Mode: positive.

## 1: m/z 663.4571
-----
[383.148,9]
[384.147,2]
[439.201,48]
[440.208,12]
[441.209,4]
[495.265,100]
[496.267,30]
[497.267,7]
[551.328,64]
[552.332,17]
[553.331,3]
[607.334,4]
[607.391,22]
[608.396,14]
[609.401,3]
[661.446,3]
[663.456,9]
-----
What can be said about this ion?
[M+H]+ of C42H63O4P, probably Tris(2,4-di-tert-butylphenyl)phosphate, CC(C)(C)c1ccc(OP(=O)(Oc2ccc(C(C)(C)C)cc2C(C)(C)C)Oc2ccc(C(C)(C)C)cc2C(C)(C)C)c(C(C)(C)C)c1. Estimated probability 0.84. Retention time: 10.7 min.
Candidates for C42H63O4P [M+H]+, with the chance of each: Tris(2,4-di-tert-butylphenyl)phosphate, CC(C)(C)c1ccc(OP(=O)(Oc2ccc(C(C)(C)C)cc2C(C)(C)C)Oc2ccc(C(C)(C)C)cc2C(C)(C)C)c(C(C)(C)C)c1: 84%; not listed: 16%
Peak assignments: m/z 439.201 C26H32O4P+; m/z 495.265 C30H40O4P+; m/z 551.328 C34H48O4P+; m/z 607.391 C38H56O4P+ (loss of C4H8); m/z 663.456 precursor

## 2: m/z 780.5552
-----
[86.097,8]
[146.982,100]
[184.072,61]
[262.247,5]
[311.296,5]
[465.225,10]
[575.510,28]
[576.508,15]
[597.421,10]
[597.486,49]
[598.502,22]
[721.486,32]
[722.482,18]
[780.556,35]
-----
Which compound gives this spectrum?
A weak lead: PC 36:5, C44H78NO8P, [M+H]+. Estimated probability 0.57. Retention time: 10.9 min.
Peak assignments: m/z 86.097 C5H12N+; m/z 146.982 C4H4O4P+; m/z 184.072 C5H15NO4P+; m/z 311.296 C20H39O2+; m/z 597.421 C34H62O6P+; m/z 780.556 precursor

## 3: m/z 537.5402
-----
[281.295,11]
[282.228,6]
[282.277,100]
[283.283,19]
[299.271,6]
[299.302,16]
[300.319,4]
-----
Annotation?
Tentatively N-[2-(hexadecanoylamino)ethyl]hexadecanamide, CCCCCCCCCCCCCCCC(=O)NCCNC(=O)CCCCCCCCCCCCCCC or a related isomer (C34H68N2O2, [M+H]+). Estimated probability 0.67. Retention time: 11.2 min.
Candidates for C34H68N2O2 [M+H]+, with the chance of each: N-[2-(hexadecanoylamino)ethyl]hexadecanamide, CCCCCCCCCCCCCCCC(=O)NCCNC(=O)CCCCCCCCCCCCCCC: 67%; not listed: 33%
Peak assignments: m/z 281.295 C18H37N2+; m/z 282.277 C18H36NO+; m/z 299.271 C17H35N2O2+; m/z 299.302 C18H39N2O+

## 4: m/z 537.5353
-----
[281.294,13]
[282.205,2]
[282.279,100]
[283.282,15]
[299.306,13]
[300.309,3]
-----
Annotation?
Tentatively N-[2-(hexadecanoylamino)ethyl]hexadecanamide, CCCCCCCCCCCCCCCC(=O)NCCNC(=O)CCCCCCCCCCCCCCC or a related isomer (C34H68N2O2, [M+H]+). Estimated probability 0.68. Retention time: 11.3 min.
Candidates for C34H68N2O2 [M+H]+, with the chance of each: N-[2-(hexadecanoylamino)ethyl]hexadecanamide, CCCCCCCCCCCCCCCC(=O)NCCNC(=O)CCCCCCCCCCCCCCC: 68%; not listed: 32%
Peak assignments: m/z 281.294 C18H37N2+; m/z 282.279 C18H36NO+; m/z 299.306 C18H39N2O+

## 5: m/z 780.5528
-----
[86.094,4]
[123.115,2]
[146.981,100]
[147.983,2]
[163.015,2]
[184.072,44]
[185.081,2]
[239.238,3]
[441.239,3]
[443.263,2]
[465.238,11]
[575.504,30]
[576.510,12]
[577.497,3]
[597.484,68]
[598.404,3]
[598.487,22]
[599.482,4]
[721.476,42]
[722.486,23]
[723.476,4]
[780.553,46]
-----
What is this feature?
Best ion formula, uncertain: C44H79NO8P+. Estimated probability 0.58. Retention time: 12.1 min.
Peak assignments: m/z 86.094 C5H12N+; m/z 184.072 C5H15NO4P+; m/z 465.238 C25H38O6P+; m/z 575.504 C37H67O4+; m/z 721.476 C41H70O8P+ (loss of C3H9N); m/z 780.553 precursor

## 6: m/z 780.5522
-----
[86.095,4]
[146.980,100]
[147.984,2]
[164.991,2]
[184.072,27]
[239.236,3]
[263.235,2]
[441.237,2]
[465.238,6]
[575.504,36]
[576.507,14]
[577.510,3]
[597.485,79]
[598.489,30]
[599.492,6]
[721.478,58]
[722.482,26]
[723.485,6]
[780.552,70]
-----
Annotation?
C42H80NNaO8P+; most likely C42H80NO8P as [M+Na]+. No structure assigned. Estimated probability 0.74. Retention time: 12.1 min.
Peak assignments: m/z 146.980 C2H5NaO4P+; m/z 721.478 C39H71NaO8P+ (loss of C3H9N); m/z 780.552 precursor

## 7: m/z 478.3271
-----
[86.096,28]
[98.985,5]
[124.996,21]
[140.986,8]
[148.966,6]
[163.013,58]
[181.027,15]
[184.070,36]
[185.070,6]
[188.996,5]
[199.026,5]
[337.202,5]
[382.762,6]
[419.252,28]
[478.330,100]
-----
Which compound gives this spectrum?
A weak lead: LPC 16:0, C24H50NO7P, [M+H-H2O]+. This scan alone may not settle the call. Estimated probability 0.64. Retention time: 12.2 min.
Peak assignments: m/z 86.096 C5H12N+; m/z 98.985 H4O4P+; m/z 163.013 C5H8O4P+; m/z 419.252 C21H40O6P+ (loss of C3H9N); m/z 478.330 precursor

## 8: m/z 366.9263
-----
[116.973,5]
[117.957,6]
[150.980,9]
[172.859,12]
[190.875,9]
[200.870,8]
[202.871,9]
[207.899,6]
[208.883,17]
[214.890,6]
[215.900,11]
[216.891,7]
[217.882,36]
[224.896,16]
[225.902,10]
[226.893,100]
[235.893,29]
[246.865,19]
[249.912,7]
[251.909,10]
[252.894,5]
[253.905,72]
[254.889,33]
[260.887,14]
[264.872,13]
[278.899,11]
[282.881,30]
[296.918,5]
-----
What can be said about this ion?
Reads as inorganic or metal-containing ion. Estimated probability 0.80. Retention time: 12.4 min.

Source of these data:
Source: Homo sapiens
Mass spectrometer: maXis
Sample: material: plasma
Project: S aureus infection biomarkers
Keywords: GNPS, Metabolomics, plasma, human
